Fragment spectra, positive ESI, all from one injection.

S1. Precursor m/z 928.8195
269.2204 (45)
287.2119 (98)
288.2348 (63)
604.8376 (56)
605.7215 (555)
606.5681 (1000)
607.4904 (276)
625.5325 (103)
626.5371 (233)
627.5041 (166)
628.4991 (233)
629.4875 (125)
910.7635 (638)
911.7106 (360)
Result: Best ion formula, uncertain: C59H108NO6+. The selected precursor is its M+2 isotope peak. It comes off at 1676 s.

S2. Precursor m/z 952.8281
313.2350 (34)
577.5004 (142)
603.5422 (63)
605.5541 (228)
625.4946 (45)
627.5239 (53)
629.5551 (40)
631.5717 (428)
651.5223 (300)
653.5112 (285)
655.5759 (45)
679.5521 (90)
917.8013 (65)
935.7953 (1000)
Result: Ion formula C61H110NO6+; adduct and structure open. Estimated probability 0.92. It comes off at 1676 s.
Annotated peaks: 605.5541 C42H71NO+•; 651.5223 C42H69NO4+•; 653.5112 C42H69O5+

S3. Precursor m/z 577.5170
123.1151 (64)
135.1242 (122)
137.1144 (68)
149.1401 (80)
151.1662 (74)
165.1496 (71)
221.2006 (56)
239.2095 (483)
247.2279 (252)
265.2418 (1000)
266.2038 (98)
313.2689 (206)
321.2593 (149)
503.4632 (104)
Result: By mass alone: 149.1401 C5H17N4O+. No formula scored well. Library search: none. It comes off at 1678 s.

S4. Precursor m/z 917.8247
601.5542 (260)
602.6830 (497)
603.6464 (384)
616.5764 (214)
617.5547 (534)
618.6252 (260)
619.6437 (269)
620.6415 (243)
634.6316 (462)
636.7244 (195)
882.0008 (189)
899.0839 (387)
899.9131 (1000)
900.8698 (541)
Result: Best ion formula, uncertain: C57H109N2O6+. This scan alone may not settle the call. It comes off at 1678 s.

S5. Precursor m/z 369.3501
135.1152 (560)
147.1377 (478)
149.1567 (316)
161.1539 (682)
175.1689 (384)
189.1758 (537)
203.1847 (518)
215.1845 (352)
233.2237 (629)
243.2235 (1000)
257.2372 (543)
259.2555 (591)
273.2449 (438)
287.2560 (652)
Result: Best ion formula, uncertain: C27H45+. This scan alone may not settle the call. Much of the strong signal is not assigned to this ion. It comes off at 1679 s.

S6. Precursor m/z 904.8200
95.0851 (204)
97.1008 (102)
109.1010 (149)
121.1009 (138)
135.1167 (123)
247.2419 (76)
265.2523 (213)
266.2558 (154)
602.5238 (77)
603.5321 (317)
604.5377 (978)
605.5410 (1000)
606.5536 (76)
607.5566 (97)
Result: Best ion formula, uncertain: C57H108NO6+. The selected precursor is its M+2 isotope peak. It comes off at 1680 s.

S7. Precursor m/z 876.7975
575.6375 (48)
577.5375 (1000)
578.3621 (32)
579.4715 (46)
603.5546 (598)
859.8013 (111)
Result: Ion formula C55H106NO6+; adduct and structure open. This scan alone may not settle the call. It comes off at 1681 s.

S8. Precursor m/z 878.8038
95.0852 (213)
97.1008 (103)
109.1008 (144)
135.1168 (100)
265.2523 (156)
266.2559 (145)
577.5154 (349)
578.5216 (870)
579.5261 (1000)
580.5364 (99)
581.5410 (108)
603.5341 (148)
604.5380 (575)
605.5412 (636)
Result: Ion formula C55H106NO6+; adduct and structure open. The selected precursor is its M+2 isotope peak. It comes off at 1684 s.

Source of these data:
Sample origin: Homo sapiens
Material: plasma
Method: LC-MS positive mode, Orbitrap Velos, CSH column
Extract: modified Folch chloroform/methanol
Title: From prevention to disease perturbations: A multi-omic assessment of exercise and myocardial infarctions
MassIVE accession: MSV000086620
